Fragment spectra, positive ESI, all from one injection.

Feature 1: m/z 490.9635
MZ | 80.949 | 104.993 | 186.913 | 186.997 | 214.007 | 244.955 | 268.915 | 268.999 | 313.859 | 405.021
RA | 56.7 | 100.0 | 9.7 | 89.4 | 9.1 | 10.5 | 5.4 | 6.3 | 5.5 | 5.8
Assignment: Probably not a sample metabolite as such: salt cluster ion, C10H15O10ClNa7+. Observed at 1.2 min.

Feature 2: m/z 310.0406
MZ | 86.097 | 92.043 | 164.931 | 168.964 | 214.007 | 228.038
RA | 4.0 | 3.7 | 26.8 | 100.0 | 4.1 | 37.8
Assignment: Ranked ion formulas (unconfirmed): C13H13ClN3O2S+, score 0.43. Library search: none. Observed at 1.2 min.

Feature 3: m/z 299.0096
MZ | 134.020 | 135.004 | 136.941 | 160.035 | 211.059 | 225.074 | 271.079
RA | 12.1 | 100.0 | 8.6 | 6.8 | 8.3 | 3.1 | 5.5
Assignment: Ranked ion formulas (unconfirmed): C7H12N2O7PS+, score 0.34. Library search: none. Observed at 1.3 min.

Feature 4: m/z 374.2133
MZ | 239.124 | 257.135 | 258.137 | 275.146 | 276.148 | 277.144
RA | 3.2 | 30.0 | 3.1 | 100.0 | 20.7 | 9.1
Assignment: Ranked ion formulas (unconfirmed): C25H28NO2+, score 0.10. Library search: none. Observed at 1.5 min.

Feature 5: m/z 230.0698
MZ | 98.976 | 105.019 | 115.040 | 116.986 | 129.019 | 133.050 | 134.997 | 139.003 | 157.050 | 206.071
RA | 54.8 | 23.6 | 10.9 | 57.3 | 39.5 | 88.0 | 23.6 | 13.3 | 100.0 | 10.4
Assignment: No formula scored well. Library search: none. Observed at 1.9 min.

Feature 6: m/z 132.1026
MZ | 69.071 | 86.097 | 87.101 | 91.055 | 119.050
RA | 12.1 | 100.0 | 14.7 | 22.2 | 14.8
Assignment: Neutral losses: CH2O2 to 86.097. Ion C6H14NO2+, likely [M+H]+ of C6H13NO2; structure open. A better scan would help confirm this. Observed at 2.0 min.
Possible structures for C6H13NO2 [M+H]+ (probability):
Leucine, CC(C)CC(N)C(=O)O 0.42
Isoleucine, CCC(C)C(N)C(=O)O 0.08
not listed 0.50

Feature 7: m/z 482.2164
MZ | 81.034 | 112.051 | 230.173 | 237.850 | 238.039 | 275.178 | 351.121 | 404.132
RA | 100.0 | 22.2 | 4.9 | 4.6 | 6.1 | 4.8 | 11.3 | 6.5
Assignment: Small ions: 112.051 C4H6N3O+, 81.034 C5H5O+. No formula scored well. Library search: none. Observed at 2.0 min.

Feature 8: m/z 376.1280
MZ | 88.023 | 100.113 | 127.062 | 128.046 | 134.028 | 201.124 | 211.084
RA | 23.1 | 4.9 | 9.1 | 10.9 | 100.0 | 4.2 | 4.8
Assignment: Peaks explained: 134.028 C4H8NO2S+, 128.046 C4H6N3O2+, 88.023 C3H6NS+. Likely NC(=O)c1ncn(C2OC(CSCCC(N)C(=O)O)C(O)C2O)c1N (C13H21N5O6S, [M+H]+). Class: 5'-deoxyribonucleosides. Observed at 2.1 min.
Possible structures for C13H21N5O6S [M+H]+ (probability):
NC(=O)c1ncn(C2OC(CSCCC(N)C(=O)O)C(O)C2O)c1N 0.76
not listed 0.24

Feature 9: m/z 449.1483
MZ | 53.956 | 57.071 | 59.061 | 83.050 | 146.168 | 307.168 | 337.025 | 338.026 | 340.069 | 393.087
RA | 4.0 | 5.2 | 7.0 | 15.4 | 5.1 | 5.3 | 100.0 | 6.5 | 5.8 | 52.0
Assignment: Neutral losses: C4H8 to 393.087. Small ions: 83.050 C5H7O+, 59.061 C2H7N2+, 57.071 C4H9+. Ranked ion formulas (unconfirmed): C21H26N2O7P+, score 0.14. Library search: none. Observed at 8.8 min.

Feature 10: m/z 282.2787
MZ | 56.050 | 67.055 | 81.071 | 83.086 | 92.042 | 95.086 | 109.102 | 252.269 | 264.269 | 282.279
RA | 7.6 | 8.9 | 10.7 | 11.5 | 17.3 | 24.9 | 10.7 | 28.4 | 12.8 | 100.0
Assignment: Neutral losses: H2O to 264.269, CH2O to 252.269. Ion C18H36NO+, likely [M+H]+ of C18H35NO; structure open. Observed at 10.6 min.

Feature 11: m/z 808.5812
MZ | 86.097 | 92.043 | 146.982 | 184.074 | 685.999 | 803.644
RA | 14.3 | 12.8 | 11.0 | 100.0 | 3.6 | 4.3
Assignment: Likely the lipid PC 38:5 (C46H82NO8P, [M+H]+). Observed at 11.1 min.

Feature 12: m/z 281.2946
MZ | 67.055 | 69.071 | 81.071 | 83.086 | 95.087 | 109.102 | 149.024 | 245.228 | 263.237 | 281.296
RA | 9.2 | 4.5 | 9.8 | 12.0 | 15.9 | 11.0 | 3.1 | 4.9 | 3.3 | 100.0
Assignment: Small ions: 109.102 C8H13+, 95.087 C7H11+, 83.086 C6H11+, 81.071 C6H9+, 69.071 C5H9+, 67.055 C5H7+. No formula scored well. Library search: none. Observed at 11.3 min.

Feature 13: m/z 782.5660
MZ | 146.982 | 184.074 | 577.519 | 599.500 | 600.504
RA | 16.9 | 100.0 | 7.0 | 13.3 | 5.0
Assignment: Tentative composition C42H82NNaO8P+. Observed at 12.2 min.

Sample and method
Organism: Homo sapiens
Acquired on: Q Exactive
Material: cultured cells
Dataset: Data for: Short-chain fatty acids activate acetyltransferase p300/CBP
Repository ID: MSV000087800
